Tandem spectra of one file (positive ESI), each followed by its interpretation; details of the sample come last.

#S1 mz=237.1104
105.032(64)[C7H5O+] 163.074(100)[C10H11O2+ loss of C3H6O2] 164.077(7) 219.148(23)
What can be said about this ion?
Best ion formula, uncertain: C13H17O4+. A better scan would help confirm this. Eluted at 238 s.

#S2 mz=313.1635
105.032(37) 107.086(8)[C8H11+] 115.051(8) 149.058(100)[C9H9O2+] 151.072(11)[C7H12NaO2+] 155.103(10)[C7H16NaO2+] 177.092(11)[C11H13O2+] 177.128(8)[C12H17O+] 207.135(10) 267.168(14)
What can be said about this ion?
Likely formula C14H26O6 ([M+Na]+, ion C14H26NaO6+). This ion alone may not settle the call. Eluted at 205 s.

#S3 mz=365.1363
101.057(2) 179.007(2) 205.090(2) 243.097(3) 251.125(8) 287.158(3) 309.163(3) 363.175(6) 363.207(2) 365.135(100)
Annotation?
The ion is C20H22NaO5+. This ion alone may not settle the call. Eluted at 202 s.

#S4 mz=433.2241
107.048(50)[C7H7O+] 131.047(21)[C9H7O+] 187.112(28)[C13H15O+] 203.072(16) 213.126(25)[C15H17O+] 235.098(18) 307.167(100)[C21H23O2+] 349.172(26) 361.177(38)[C24H25O3+ loss of H8O4] 403.133(15)
What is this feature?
Likely formula C24H32O7 ([M+H]+, ion C24H33O7+). A better scan would help confirm this. Eluted at 214 s.

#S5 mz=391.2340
203.128(18)[C10H19O4+] 217.141(21)[C11H21O4+] 227.127(13)[C12H19O4+] 231.120(20)[C11H19O5+] 245.138(20)[C12H21O5+] 355.209(26)[C19H31O6+ loss of 2 H2O] 356.211(13) 373.221(100)[C19H33O7+ loss of H2O] 374.224(10) 389.187(11)
Which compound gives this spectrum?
Best ion formula, uncertain: C19H35O8+. Eluted at 233 s.

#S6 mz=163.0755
105.033(100)[C7H5O+ loss of C3H6O] 105.069(6)[C8H9+ loss of C2H2O2] 106.037(7) 121.100(7) 131.045(7) 138.050(8) 139.979(7) 150.057(8) 152.078(9) 163.073(62)[C10H11O2+ precursor]
Which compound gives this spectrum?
Likely formula C10H10O2 ([M+H]+, ion C10H11O2+). Eluted at 235 s.
Chance of each structure for C10H10O2 [M+H]+: 2,5-dimethoxybicyclo[4.2.0]octa-1,3,5,7-tetraene, COc1ccc(OC)c2c1C=C2 (0.28); [6-(2-methoxyethenyl)cyclohexa-2,4-dien-1-ylidene]methanone, COC=CC1C=CC=CC1=C=O (0.15); Benzoylacetone, CC(=O)CC(=O)c1ccccc1 (0.12); Allyl benzoate, C=CCOC(=O)c1ccccc1 (0.04); something else (0.41)

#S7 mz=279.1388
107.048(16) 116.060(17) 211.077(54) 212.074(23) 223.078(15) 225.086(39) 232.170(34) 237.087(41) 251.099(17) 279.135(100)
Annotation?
Best ion formula, uncertain: C19H19O2+. A better scan would help confirm this. Eluted at 203 s.

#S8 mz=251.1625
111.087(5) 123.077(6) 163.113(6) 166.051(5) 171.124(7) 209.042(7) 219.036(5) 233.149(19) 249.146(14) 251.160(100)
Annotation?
Best ion formula, uncertain: C15H23O3+. A better scan would help confirm this. Eluted at 230 s.

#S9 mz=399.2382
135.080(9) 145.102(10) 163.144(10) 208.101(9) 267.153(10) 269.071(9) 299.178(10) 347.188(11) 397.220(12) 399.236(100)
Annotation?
Best ion formula, uncertain: C19H36NaO7+. This ion alone may not settle the call. Eluted at 237 s.

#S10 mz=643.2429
131.049(20)[C9H7O+] 167.067(29) 181.049(31)[C9H9O4+] 182.051(20) 191.070(26)[C11H11O3+] 225.074(38)[C11H13O5+] 263.092(32)[C14H15O5+] 417.153(100)[C22H25O8+] 418.159(32) 643.238(43)[C33H39O13+ precursor]
What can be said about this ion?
Likely formula C33H38O13 ([M+H]+, ion C33H39O13+). Eluted at 238 s.

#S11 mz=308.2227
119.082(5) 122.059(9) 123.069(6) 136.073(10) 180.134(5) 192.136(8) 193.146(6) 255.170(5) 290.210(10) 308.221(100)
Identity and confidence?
Best ion formula, uncertain: C18H30NO3+. Eluted at 216 s.

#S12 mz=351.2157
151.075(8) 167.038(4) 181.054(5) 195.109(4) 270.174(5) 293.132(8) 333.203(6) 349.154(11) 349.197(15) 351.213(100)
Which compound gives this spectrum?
Best ion formula, uncertain: C20H31O5+. A better scan would help confirm this. Eluted at 201 s.

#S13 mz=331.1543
105.034(19)[C7H5O+] 137.057(33)[C8H9O2+] 149.059(100)[C9H9O2+] 151.075(49)[C9H11O2+] 189.092(28)[C12H13O2+] 255.100(26)[C16H15O3+ loss of C3H8O2] 277.178(25) 287.126(38)[C17H19O4+ loss of C2H4O] 313.144(19)[C19H21O4+ loss of H2O] 331.151(20)[C19H23O5+ precursor]
What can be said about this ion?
Likely formula C19H22O5 ([M+H]+, ion C19H23O5+). Eluted at 200 s.

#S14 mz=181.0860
105.033(100)[C7H5O+ loss of C3H8O2] 106.033(14) 109.101(9)[C8H13+ loss of C2O3] 119.084(17)[C9H11+ loss of CH2O3] 123.044(43)[C7H7O2+ loss of C3H6O] 144.057(10) 159.023(10) 163.071(12) 163.105(9) 179.103(13)
Which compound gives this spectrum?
Likely formula C10H12O3 ([M+H]+, ion C10H13O3+). Eluted at 203 s.
Chance of each structure for C10H12O3 [M+H]+: 2-hydroxypropyl benzoate, CC(O)COC(=O)c1ccccc1 (0.38); 1-hydroxypropan-2-yl benzoate, CC(CO)OC(=O)c1ccccc1 (0.05); something else (0.57)

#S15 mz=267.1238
152.081(100) 165.051(52) 165.089(93)[C10H13O2+] 166.061(82) 178.096(53) 179.104(55)[C11H15O2+ loss of C3H4O3] 210.089(61) 221.078(73)[C12H13O4+ loss of C2H6O] 249.107(60) 265.142(63)
Annotation?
Likely formula C14H18O5 ([M+H]+, ion C14H19O5+). A better scan would help confirm this. Eluted at 204 s.

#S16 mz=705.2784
163.073(11)[C10H11O2+] 181.047(100)[C9H9O4+] 182.052(22) 199.058(20)[C9H11O5+] 325.089(8)[C15H17O8+] 343.100(20)[C15H19O9+] 365.136(52)[C22H21O5+] 366.142(21) 389.203(8)[C15H33O11+] 451.264(8)
Best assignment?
Likely formula C35H44O15 ([M+H]+, ion C35H45O15+). A better scan would help confirm this. Eluted at 207 s.
Chance of each structure for C35H44O15 [M+H]+: COc1cc(CC(CO)C(CO)Cc2ccc(OC3OC(COC(=O)c4cc(OC)c(O)c(OC)c4)C(O)C(O)C3O)c(OC)c2)ccc1O (in silico) (0.13); something else (0.87)

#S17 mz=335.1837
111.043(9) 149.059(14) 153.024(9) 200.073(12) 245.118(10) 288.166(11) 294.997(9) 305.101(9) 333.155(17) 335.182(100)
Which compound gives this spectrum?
Best ion formula, uncertain: C17H28NaO5+. This ion alone may not settle the call. Eluted at 224 s.

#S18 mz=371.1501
161.057(38)[C10H9O2+] 167.069(100)[C9H11O3+] 168.073(25) 175.072(45) 187.075(43)[C12H11O2+] 189.071(26)[C15H9+] 309.110(38)[C19H17O4+ loss of C2H6O2] 321.111(25)[C20H17O4+ loss of CH6O2] 341.135(48)[C20H21O5+ loss of CH2O] 353.134(24)[C21H21O5+ loss of H2O]
Annotation?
Best ion formula, uncertain: C21H23O6+. Eluted at 199 s.

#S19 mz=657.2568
133.063(11)[C9H9O+] 153.052(11)[C8H9O3+] 175.072(8) 181.049(100)[C9H9O4+] 182.053(17) 199.057(14) 200.058(8) 297.146(9)[C19H21O3+] 321.143(14)[C21H21O3+] 343.101(43)[C15H19O9+]
Best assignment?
Best ion formula, uncertain: C34H41O13+. A better scan would help confirm this. Eluted at 220 s.

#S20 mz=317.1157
105.032(30) 149.059(100)[C9H9O2+] 150.062(19) 177.089(20) 192.038(6) 255.135(6) 263.174(9) 308.108(10) 315.175(11) 317.112(10)[C19H18NaO3+ precursor]
Best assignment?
Best ion formula, uncertain: C19H18NaO3+. This ion alone may not settle the call. Eluted at 214 s.

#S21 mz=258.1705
93.069(7)[C7H9+] 97.965(6) 104.073(10) 127.110(6)[C8H15O+] 155.105(100)[C9H15O2+] 156.110(18) 240.156(9)[C13H22NO3+ loss of H2O] 241.023(8) 241.085(11) 258.168(20)[C13H24NO4+ precursor]
Annotation?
Best ion formula, uncertain: C13H24NO4+. Eluted at 206 s.

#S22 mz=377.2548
125.094(11)[C8H13O+] 143.106(14)[C8H15O2+] 217.142(53)[C11H21O4+] 267.192(7)[C16H27O3+] 285.202(8)[C16H29O4+ loss of C3H8O3] 343.223(6) 357.183(8) 359.242(100)[C19H35O6+ loss of H2O] 360.244(16) 375.180(7)
Best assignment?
Best ion formula, uncertain: C19H37O7+. Eluted at 236 s.

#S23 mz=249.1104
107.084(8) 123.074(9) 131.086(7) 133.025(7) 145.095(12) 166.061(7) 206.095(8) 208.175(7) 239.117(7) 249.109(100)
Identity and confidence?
The ion is C12H18NaO4+. This ion alone may not settle the call. Eluted at 217 s.

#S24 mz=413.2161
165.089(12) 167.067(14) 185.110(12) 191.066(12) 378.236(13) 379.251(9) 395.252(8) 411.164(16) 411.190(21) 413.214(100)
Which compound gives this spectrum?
The ion is C19H34NaO8+. This ion alone may not settle the call. Eluted at 233 s.

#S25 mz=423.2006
182.052(5) 223.093(100) 224.095(15) 227.124(6) 230.085(6) 241.101(6)[C10H18NaO5+] 256.019(5) 265.036(5) 365.182(5) 423.200(14)[C20H32NaO8+ precursor]
Annotation?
Best ion formula, uncertain: C20H32NaO8+. A better scan would help confirm this. Eluted at 206 s.

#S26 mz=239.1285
105.033(53)[C7H5O+] 106.036(5) 163.074(100)[C10H11O2+ loss of C3H8O2] 164.078(12)
Best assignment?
Best ion formula, uncertain: C13H19O4+. A better scan would help confirm this. Eluted at 234 s.
Chance of each structure for C13H18O4 [M+H]+: 1-(2-hydroxypropoxy)propan-2-yl benzoate, CC(O)COCC(C)OC(=O)c1ccccc1 (0.12); 1-(1-hydroxypropan-2-yloxy)propan-2-yl benzoate, CC(CO)OCC(C)OC(=O)c1ccccc1 (0.06); 2-(2-hydroxypropoxy)propyl benzoate, CC(O)COC(C)COC(=O)c1ccccc1 (0.05); 3-(3-hydroxypropoxy)propyl benzoate, O=C(OCCCOCCCO)c1ccccc1 (0.04); 2-(1-hydroxypropan-2-yloxy)propyl benzoate, CC(CO)OC(C)COC(=O)c1ccccc1 (0.03); something else (0.70)

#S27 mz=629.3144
191.071(18)[C11H11O3+] 209.084(15) 211.073(28)[C14H11O2+] 223.074(20)[C15H11O2+] 251.107(17)[C17H15O2+] 279.136(58)[C19H19O2+] 280.140(16) 297.147(100)[C19H21O3+] 298.148(34) 315.155(23)[C19H23O4+]
Which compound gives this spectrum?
The ion is C38H45O8+. A better scan would help confirm this. Eluted at 227 s.

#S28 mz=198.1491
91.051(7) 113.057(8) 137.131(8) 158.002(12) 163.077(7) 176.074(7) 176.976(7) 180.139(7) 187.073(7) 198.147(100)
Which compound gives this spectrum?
Best ion formula, uncertain: C11H20NO2+. A better scan would help confirm this. Eluted at 218 s.

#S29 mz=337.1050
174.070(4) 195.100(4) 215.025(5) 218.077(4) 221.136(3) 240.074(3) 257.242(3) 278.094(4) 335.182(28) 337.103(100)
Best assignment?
The ion is C18H18NaO5+. This ion alone may not settle the call. Eluted at 202 s.

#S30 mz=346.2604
105.069(16)[C8H9+] 163.074(30)[C10H11O2+] 169.122(24)[C10H17O2+] 211.168(65)[C13H23O2+] 275.199(39)[C18H27O2+ loss of H9NO3] 291.193(16) 293.209(54)[C18H29O3+ loss of 2 H2O + NH3] 294.218(18) 311.219(100)[C18H31O4+ loss of H2O + NH3] 312.221(23)
What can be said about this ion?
Likely formula C18H32O5 ([M+NH4]+, ion C18H36NO5+). A better scan would help confirm this. Eluted at 227 s.

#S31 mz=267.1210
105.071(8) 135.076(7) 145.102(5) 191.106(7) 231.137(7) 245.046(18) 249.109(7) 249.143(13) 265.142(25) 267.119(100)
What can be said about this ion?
Best ion formula, uncertain: C14H19O5+. A better scan would help confirm this. Eluted at 197 s.

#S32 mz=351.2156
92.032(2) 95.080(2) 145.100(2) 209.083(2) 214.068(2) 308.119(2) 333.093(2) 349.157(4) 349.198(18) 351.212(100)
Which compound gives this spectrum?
Best ion formula, uncertain: C18H32NaO5+. This ion alone may not settle the call. Eluted at 223 s.

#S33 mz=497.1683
125.059(5)[C7H9O2+] 151.038(100)[C8H7O3+] 152.041(8) 153.053(9)[C8H9O3+] 154.063(7) 169.049(16)[C8H9O4+] 185.080(22)[C9H13O4+] 295.079(16)[C14H15O7+] 313.090(28)[C14H17O8+] 314.095(5)
Which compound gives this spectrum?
[M+H]+ of C23H28O12; a weak lead is COc1cc(C(=O)OCC2OC(Oc3cc(OC)c(OC)c(OC)c3)C(O)C(O)C2O)ccc1O or something close to it. Eluted at 196 s.
Chance of each structure for C23H28O12 [M+H]+: COc1cc(C(=O)OCC2OC(Oc3cc(OC)c(OC)c(OC)c3)C(O)C(O)C2O)ccc1O (0.51); something else (0.49)

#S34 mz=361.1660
105.033(28)[C7H5O+] 163.074(100)[C10H11O2+] 164.079(11) 167.067(15) 207.075(9) 285.107(9)[C17H17O4+ loss of C3H8O2] 314.147(10) 317.138(9)[C18H21O5+ loss of C2H4O] 329.136(10)[C19H21O5+ loss of CH4O] 331.155(7)[C19H23O5+ loss of CH2O]
Which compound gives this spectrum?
Best ion formula, uncertain: C20H25O6+. Eluted at 200 s.

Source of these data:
Source: Homo sapiens
Instrument: maXis
Material: skin swab
Project: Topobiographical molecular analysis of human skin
